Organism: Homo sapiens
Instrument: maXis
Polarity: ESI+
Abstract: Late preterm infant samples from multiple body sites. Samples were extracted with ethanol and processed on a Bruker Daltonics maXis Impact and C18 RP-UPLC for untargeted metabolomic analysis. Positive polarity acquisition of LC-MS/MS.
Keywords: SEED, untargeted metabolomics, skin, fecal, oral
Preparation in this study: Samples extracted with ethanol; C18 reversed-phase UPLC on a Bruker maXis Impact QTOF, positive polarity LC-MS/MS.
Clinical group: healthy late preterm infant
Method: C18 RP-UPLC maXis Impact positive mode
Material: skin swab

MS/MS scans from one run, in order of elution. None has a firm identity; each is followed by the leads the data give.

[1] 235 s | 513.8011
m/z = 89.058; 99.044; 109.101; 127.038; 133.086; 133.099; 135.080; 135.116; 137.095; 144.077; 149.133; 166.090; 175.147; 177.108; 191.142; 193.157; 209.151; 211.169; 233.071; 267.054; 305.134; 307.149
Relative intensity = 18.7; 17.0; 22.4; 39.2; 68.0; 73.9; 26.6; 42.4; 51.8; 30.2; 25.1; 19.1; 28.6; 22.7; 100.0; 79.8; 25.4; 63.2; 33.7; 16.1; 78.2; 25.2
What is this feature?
Low-mass fragments fit 89.058 C4H9O2+. Commonly read as 89.058 (polyethylene glycol unit), though other structures fit. No formula scored well. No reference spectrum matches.

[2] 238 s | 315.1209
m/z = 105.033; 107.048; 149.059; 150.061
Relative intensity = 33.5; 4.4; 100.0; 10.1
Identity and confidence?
Likely Diethylene glycol dibenzoate, O=C(OCCOCCOC(=O)c1ccccc1)c1ccccc1 (C18H18O5, [M+H]+). This scan alone may not settle the call.
Possible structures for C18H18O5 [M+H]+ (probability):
- Diethylene glycol dibenzoate, O=C(OCCOCCOC(=O)c1ccccc1)c1ccccc1 (0.80)
- none of these (0.20)
Assigned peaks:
- m/z 105.033 C7H5O+ benzoyl
- m/z 107.048 C7H7O+ (*C(=O)c1ccccc1)
- m/z 149.059 C9H9O2+ (*CCOC(=O)c1ccccc1)

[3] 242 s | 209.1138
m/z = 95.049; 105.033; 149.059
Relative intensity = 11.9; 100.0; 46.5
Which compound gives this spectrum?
No formula scored well. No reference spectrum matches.
